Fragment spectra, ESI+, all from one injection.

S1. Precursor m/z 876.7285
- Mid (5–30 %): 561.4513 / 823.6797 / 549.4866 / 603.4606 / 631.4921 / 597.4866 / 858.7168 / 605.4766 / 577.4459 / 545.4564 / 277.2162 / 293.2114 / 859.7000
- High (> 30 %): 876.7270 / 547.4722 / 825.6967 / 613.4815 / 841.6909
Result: Ion formula probably C53H98NO8+. Estimated probability 0.89. It comes off at 8.6 min.
Annotated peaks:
- 277.2162: C18H29O2+
- 293.2114: C18H29O3+
- 545.4564: C35H61O4+
- 547.4722: C35H63O4+
- 549.4866: C35H65O4+
- 561.4513: C35H61O5+
- 577.4459: C35H61O6+
- 603.4606: C37H63O6+
- 605.4766: C37H65O6+
- 631.4921: C39H67O6+
- 823.6797: C53H91O6+ (loss of 2 H2O + NH3)
- 841.6909: C53H93O7+ (loss of H2O + NH3)
- 858.7168: C53H96NO7+ (loss of H2O)
- 859.7000: C53H95O8+ (loss of NH3)
- 876.7270: C53H98NO8+ precursor

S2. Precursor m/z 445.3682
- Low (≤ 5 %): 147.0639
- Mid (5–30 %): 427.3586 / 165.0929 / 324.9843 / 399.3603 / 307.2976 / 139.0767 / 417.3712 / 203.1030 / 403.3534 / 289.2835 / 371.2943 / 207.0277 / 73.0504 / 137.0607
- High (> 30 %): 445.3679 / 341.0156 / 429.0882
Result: Reads as siloxane background ion. Estimated probability 0.95. It comes off at 8.9 min.

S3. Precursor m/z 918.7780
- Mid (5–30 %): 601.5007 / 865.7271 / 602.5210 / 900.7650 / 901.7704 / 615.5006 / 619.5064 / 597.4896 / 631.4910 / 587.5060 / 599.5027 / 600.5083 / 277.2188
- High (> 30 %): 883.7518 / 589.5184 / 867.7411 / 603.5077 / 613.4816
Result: Ion formula probably C56H104NO8+. It comes off at 9.1 min.

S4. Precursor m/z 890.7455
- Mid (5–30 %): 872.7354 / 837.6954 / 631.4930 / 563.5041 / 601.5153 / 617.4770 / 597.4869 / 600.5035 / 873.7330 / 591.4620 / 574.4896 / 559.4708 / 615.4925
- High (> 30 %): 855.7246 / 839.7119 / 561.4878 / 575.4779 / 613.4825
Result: Ion formula probably C54H100NO8+. This scan alone may not settle the call. It comes off at 8.8 min.

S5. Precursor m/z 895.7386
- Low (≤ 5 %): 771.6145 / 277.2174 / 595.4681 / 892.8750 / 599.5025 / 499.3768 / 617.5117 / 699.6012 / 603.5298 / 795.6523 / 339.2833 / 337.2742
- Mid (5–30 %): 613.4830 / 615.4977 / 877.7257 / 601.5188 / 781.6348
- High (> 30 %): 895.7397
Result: Ion formula probably C57H99O7+. Estimated probability 0.65. It comes off at 8.6 min.
Annotated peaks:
- 277.2174: C18H29O2+
- 499.3768: C32H51O4+
- 599.5025: C39H67O4+
- 601.5188: C39H69O4+
- 613.4830: C39H65O5+
- 615.4977: C39H67O5+
- 771.6145: C48H83O7+
- 781.6348: C50H85O6+
- 877.7257: C57H97O6+ (loss of H2O)
- 895.7397: C57H99O7+ precursor

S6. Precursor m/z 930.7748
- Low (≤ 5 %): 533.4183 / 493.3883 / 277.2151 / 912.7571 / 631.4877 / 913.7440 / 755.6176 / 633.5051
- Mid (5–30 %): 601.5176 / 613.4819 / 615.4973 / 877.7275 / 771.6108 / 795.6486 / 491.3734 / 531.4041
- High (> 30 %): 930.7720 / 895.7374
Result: Likely formula C57H100O8 ([M+NH4]+, ion C57H104NO8+). Likely class: Glycerolipids. Estimated probability 0.93. It comes off at 8.6 min.
Annotated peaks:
- 277.2151: C18H29O2+
- 491.3734: C30H51O5+
- 493.3883: C30H53O5+
- 531.4041: C33H55O5+
- 533.4183: C33H57O5+
- 601.5176: C39H69O4+
- 613.4819: C39H65O5+
- 615.4973: C39H67O5+
- 755.6176: C48H83O6+
- 771.6108: C48H83O7+
- 877.7275: C57H97O6+ (loss of 2 H2O + NH3)
- 895.7374: C57H99O7+ (loss of H2O + NH3)
- 930.7720: C57H104NO8+ precursor

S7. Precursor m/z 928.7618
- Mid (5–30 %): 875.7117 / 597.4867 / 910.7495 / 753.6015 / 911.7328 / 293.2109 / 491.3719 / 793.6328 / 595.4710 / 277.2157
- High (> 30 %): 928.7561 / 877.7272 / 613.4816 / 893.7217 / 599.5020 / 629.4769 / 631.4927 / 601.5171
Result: Composition C57H102NO8+; not identified further. Likely class: Glycerolipids. Estimated probability 0.99. It comes off at 8.8 min.
Annotated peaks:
- 277.2157: C18H29O2+
- 293.2109: C18H29O3+
- 491.3719: C30H51O5+
- 595.4710: C39H63O4+
- 597.4867: C39H65O4+
- 599.5020: C39H67O4+
- 601.5171: C39H69O4+
- 613.4816: C39H65O5+
- 629.4769: C39H65O6+
- 631.4927: C39H67O6+
- 753.6015: C48H81O6+
- 875.7117: C57H95O6+ (loss of 2 H2O + NH3)
- 893.7217: C57H97O7+ (loss of H2O + NH3)
- 910.7495: C57H100NO7+ (loss of H2O)
- 911.7328: C57H99O8+ (loss of NH3)
- 928.7561: C57H102NO8+ precursor

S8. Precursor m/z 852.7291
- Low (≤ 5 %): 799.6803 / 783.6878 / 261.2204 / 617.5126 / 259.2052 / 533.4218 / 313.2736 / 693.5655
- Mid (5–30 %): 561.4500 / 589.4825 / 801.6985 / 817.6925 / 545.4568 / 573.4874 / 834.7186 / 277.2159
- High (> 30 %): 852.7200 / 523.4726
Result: Mass differences fit H2O to 834.7186, H2O + NH3 to 817.6925. No confident formula. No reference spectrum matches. It comes off at 8.9 min.

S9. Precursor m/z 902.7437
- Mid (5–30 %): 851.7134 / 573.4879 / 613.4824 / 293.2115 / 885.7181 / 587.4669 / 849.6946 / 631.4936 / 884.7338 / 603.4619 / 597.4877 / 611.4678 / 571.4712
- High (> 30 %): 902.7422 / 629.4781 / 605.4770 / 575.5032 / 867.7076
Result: Ion formula probably C55H100NO8+. It comes off at 8.7 min.
Annotated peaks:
- 293.2115: C18H29O3+
- 571.4712: C37H63O4+
- 573.4879: C37H65O4+
- 575.5032: C37H67O4+
- 587.4669: C37H63O5+
- 597.4877: C39H65O4+
- 603.4619: C37H63O6+
- 605.4770: C37H65O6+
- 613.4824: C39H65O5+
- 629.4781: C39H65O6+
- 631.4936: C39H67O6+
- 849.6946: C55H93O6+ (loss of 2 H2O + NH3)
- 867.7076: C55H95O7+ (loss of H2O + NH3)
- 884.7338: C55H98NO7+ (loss of H2O)
- 885.7181: C55H97O8+ (loss of NH3)
- 902.7422: C55H100NO8+ precursor

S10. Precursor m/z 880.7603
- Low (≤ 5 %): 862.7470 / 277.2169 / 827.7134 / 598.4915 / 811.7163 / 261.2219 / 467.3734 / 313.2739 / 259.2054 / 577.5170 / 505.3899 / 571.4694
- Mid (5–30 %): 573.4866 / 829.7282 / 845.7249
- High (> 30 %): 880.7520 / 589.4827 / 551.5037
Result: Mass differences fit H2O to 862.7470, H2O + NH3 to 845.7249. No confident formula. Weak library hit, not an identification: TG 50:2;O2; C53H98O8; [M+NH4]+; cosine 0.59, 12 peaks. It comes off at 9.2 min.

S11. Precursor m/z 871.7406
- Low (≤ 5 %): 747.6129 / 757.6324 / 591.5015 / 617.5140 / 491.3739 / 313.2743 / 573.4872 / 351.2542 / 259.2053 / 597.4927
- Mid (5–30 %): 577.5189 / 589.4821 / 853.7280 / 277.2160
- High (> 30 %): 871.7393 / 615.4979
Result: Ion formula probably C55H99O7+. It comes off at 8.8 min.
Annotated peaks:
- 277.2160: C18H29O2+
- 577.5189: C37H69O4+
- 589.4821: C37H65O5+
- 615.4979: C39H67O5+
- 747.6129: C46H83O7+
- 757.6324: C48H85O6+
- 853.7280: C55H97O6+ (loss of H2O)
- 871.7393: C55H99O7+ precursor

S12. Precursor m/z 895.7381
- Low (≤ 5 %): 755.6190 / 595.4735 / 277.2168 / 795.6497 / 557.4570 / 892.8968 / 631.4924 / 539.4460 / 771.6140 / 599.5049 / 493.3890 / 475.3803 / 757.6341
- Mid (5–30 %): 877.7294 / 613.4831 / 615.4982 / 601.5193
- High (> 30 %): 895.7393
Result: Ion formula probably C57H99O7+. Estimated probability 0.65. It comes off at 9.1 min.
Annotated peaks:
- 277.2168: C18H29O2+
- 475.3803: C30H51O4+
- 493.3890: C30H53O5+
- 539.4460: C36H59O3+
- 557.4570: C36H61O4+
- 595.4735: C39H63O4+
- 599.5049: C39H67O4+
- 601.5193: C39H69O4+
- 613.4831: C39H65O5+
- 615.4982: C39H67O5+
- 631.4924: C39H67O6+
- 755.6190: C48H83O6+
- 757.6341: C48H85O6+
- 771.6140: C48H83O7+
- 795.6497: C51H87O6+
- 877.7294: C57H97O6+ (loss of H2O)
- 895.7393: C57H99O7+ precursor

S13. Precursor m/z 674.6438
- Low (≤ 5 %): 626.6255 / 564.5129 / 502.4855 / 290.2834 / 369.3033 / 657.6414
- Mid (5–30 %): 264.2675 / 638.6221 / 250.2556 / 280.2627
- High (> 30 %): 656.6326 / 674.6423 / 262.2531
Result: Tentatively the lipid Cer 44:3;O2 (C44H83NO3, [M+H]+). Estimated probability 0.54. It comes off at 8.6 min.
Annotated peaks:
- 262.2531: C18H32N+
- 264.2675: C18H34N+
- 280.2627: C18H34NO+
- 626.6255: C43H80NO+ (loss of CH4O2)
- 638.6221: C44H80NO+ (loss of 2 H2O)
- 656.6326: C44H82NO2+ (loss of H2O)
- 674.6423: C44H84NO3+ precursor

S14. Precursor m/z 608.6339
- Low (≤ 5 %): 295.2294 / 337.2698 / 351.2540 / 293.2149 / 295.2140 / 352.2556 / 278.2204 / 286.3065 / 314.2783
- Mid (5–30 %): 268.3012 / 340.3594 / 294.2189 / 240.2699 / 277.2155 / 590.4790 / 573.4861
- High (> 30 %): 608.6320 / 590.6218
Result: Likely formula C40H81NO2 ([M+H]+, ion C40H82NO2+). Likely class: Fatty Acyls. This scan alone may not settle the call. Estimated probability 0.92. It comes off at 9.0 min.
Structure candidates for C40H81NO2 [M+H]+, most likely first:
- N-[(2S,3R)-3-hydroxyoctadecan-2-yl]docosanamide, CCCCCCCCCCCCCCCCCCCCCC(=O)NC(C)C(O)CCCCCCCCCCCCCCC 0.30
- CCCCCCCCCCCCCCCCCCCCCC(=O)NC(CO)CCCCCCCCCCCCCCCC (in silico) 0.04
- something else 0.66
Annotated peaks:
- 240.2699: C16H34N+
- 268.3012: C18H38N+
- 340.3594: C22H46NO+
- 590.6218: C40H80NO+ (loss of H2O)
- 608.6320: C40H82NO2+ precursor

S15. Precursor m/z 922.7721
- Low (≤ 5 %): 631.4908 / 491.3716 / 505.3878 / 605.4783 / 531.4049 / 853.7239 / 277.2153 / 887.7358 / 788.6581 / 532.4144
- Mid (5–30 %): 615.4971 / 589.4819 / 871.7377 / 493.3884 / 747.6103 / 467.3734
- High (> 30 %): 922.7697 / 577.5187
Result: Ion formula probably C55H104NO9+. It comes off at 8.8 min.
Annotated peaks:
- 277.2153: C18H29O2+
- 467.3734: C28H51O5+
- 491.3716: C30H51O5+
- 493.3884: C30H53O5+
- 505.3878: C31H53O5+
- 577.5187: C37H69O4+
- 589.4819: C37H65O5+
- 605.4783: C37H65O6+
- 747.6103: C46H83O7+
- 788.6581: C45H90NO9+
- 887.7358: C55H99O8+ (loss of H2O + NH3)
- 922.7697: C55H104NO9+ precursor

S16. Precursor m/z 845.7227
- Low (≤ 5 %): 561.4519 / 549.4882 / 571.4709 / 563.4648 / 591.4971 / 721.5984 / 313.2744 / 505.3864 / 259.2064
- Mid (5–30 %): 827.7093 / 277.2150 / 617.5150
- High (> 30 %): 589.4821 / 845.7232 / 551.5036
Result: Ion formula probably C53H97O7+. Estimated probability 0.64. It comes off at 9.2 min.
Annotated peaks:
- 277.2150: C18H29O2+
- 551.5036: C35H67O4+
- 561.4519: C35H61O5+
- 589.4821: C37H65O5+
- 617.5150: C39H69O5+
- 827.7093: C53H95O6+ (loss of H2O)
- 845.7232: C53H97O7+ precursor

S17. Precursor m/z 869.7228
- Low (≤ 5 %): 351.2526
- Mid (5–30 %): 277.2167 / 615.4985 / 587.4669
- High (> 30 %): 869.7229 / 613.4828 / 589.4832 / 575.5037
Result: Ion formula probably C55H97O7+. It comes off at 9.2 min.
Annotated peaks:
- 277.2167: C18H29O2+
- 575.5037: C37H67O4+
- 587.4669: C37H63O5+
- 589.4832: C37H65O5+
- 613.4828: C39H65O5+
- 615.4985: C39H67O5+
- 869.7229: C55H97O7+ precursor

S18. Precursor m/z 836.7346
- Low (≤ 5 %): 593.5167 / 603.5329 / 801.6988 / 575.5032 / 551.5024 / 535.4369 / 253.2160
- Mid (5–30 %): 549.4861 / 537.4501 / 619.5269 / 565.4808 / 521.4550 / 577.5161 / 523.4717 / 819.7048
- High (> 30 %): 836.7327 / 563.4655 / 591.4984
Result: Likely formula C51H94O7 ([M+NH4]+, ion C51H98NO7+). Likely class: Glycerolipids. Estimated probability 0.98. It comes off at 9.1 min.
Annotated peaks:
- 521.4550: C33H61O4+
- 523.4717: C33H63O4+
- 537.4501: C33H61O5+
- 549.4861: C35H65O4+
- 563.4655: C35H63O5+
- 565.4808: C35H65O5+
- 577.5161: C37H69O4+
- 591.4984: C37H67O5+
- 593.5167: C37H69O5+
- 603.5329: C39H71O4+
- 619.5269: C39H71O5+
- 801.6988: C51H93O6+ (loss of H2O + NH3)
- 819.7048: C51H95O7+ (loss of NH3)
- 836.7327: C51H98NO7+ precursor

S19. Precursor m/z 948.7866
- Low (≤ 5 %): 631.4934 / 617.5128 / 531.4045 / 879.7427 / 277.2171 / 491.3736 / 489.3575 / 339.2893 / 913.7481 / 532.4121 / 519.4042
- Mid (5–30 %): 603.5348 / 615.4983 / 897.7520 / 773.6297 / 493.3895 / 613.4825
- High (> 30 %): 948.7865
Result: Ion formula probably C57H106NO9+. It comes off at 8.8 min.
Annotated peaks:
- 277.2171: C18H29O2+
- 339.2893: C21H39O3+
- 489.3575: C30H49O5+
- 491.3736: C30H51O5+
- 493.3895: C30H53O5+
- 519.4042: C32H55O5+
- 531.4045: C33H55O5+
- 603.5348: C39H71O4+
- 615.4983: C39H67O5+
- 617.5128: C39H69O5+
- 631.4934: C39H67O6+
- 773.6297: C48H85O7+
- 913.7481: C57H101O8+ (loss of H2O + NH3)
- 948.7865: C57H106NO9+ precursor

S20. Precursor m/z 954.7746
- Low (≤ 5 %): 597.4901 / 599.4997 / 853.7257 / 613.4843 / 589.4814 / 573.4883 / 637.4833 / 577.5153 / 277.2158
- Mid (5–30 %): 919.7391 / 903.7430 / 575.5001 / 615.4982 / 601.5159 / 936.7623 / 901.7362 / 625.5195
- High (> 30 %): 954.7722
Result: Ion formula probably C59H104NO8+. Estimated probability 0.77. It comes off at 9.0 min.
Annotated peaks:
- 277.2158: C18H29O2+
- 573.4883: C37H65O4+
- 589.4814: C37H65O5+
- 597.4901: C39H65O4+
- 613.4843: C39H65O5+
- 615.4982: C39H67O5+
- 625.5195: C41H69O4+
- 637.4833: C41H65O5+
- 853.7257: C55H97O6+
- 901.7362: C55H99NO8+•
- 919.7391: C59H99O7+ (loss of H2O + NH3)
- 936.7623: C59H102NO7+ (loss of H2O)
- 954.7722: C59H104NO8+ precursor

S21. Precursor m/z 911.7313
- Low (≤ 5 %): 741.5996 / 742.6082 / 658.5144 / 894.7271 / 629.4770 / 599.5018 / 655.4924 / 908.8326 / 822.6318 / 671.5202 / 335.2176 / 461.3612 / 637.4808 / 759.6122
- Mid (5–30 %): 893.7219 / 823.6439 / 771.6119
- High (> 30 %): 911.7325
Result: Ion formula probably C55H100NaO8+. It comes off at 9.2 min.
Annotated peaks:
- 335.2176: C18H32NaO4+
- 655.4924: C39H68NaO6+
- 671.5202: C40H72NaO6+
- 823.6439: C50H88NaO7+ (loss of C5H12O)
- 893.7219: C55H98NaO7+ (loss of H2O)
- 911.7325: C55H100NaO8+ precursor

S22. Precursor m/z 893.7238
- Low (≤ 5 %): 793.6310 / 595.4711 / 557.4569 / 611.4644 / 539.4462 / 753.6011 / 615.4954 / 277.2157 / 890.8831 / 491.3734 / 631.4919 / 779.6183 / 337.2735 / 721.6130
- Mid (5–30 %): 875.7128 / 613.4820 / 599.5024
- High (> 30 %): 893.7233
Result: Ion formula probably C57H97O7+. It comes off at 8.8 min.
Annotated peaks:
- 277.2157: C18H29O2+
- 337.2735: C21H37O3+
- 491.3734: C30H51O5+
- 539.4462: C36H59O3+
- 557.4569: C36H61O4+
- 595.4711: C39H63O4+
- 599.5024: C39H67O4+
- 611.4644: C39H63O5+
- 613.4820: C39H65O5+
- 615.4954: C39H67O5+
- 631.4919: C39H67O6+
- 721.6130: C48H81O4+
- 753.6011: C48H81O6+
- 779.6183: C50H83O6+
- 793.6310: C51H85O6+
- 875.7128: C57H95O6+ (loss of H2O)
- 893.7233: C57H97O7+ precursor

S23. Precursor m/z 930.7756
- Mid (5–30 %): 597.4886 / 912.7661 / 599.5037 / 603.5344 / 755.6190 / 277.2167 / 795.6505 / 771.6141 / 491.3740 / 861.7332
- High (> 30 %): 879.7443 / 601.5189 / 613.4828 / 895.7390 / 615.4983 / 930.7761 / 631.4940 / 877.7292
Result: Composition C57H104NO8+; not identified further. Likely class: Glycerolipids. Estimated probability 0.99. It comes off at 9.1 min.
Annotated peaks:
- 277.2167: C18H29O2+
- 491.3740: C30H51O5+
- 597.4886: C39H65O4+
- 599.5037: C39H67O4+
- 601.5189: C39H69O4+
- 603.5344: C39H71O4+
- 613.4828: C39H65O5+
- 615.4983: C39H67O5+
- 631.4940: C39H67O6+
- 755.6190: C48H83O6+
- 771.6141: C48H83O7+
- 877.7292: C57H97O6+ (loss of 2 H2O + NH3)
- 895.7390: C57H99O7+ (loss of H2O + NH3)
- 912.7661: C57H102NO7+ (loss of H2O)
- 930.7761: C57H104NO8+ precursor

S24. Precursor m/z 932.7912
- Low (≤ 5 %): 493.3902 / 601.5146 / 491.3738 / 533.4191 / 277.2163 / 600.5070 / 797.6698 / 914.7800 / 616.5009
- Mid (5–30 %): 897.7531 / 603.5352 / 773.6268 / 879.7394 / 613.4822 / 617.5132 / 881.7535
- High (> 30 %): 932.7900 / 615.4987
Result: Ion formula probably C57H106NO8+. It comes off at 8.9 min.
Annotated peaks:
- 277.2163: C18H29O2+
- 491.3738: C30H51O5+
- 493.3902: C30H53O5+
- 533.4191: C33H57O5+
- 603.5352: C39H71O4+
- 615.4987: C39H67O5+
- 617.5132: C39H69O5+
- 773.6268: C48H85O7+
- 879.7394: C57H99O6+ (loss of 2 H2O + NH3)
- 897.7531: C57H101O7+ (loss of H2O + NH3)
- 914.7800: C57H104NO7+ (loss of H2O)
- 932.7900: C57H106NO8+ precursor

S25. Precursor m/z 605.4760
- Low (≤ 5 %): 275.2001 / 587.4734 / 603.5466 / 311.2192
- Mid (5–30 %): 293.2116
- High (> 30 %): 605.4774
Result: Ion formula probably C37H65O6+. Estimated probability 0.75. It comes off at 9.0 min.
Annotated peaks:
- 275.2001: C18H27O2+
- 293.2116: C18H29O3+
- 605.4774: C37H65O6+ precursor

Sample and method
Species named by the depositors: Homo sapiens/Rattus norvegicus
Study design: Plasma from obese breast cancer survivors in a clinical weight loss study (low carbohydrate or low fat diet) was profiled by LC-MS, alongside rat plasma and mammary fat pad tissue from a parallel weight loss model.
Run details: method: QTOF positive mode
Data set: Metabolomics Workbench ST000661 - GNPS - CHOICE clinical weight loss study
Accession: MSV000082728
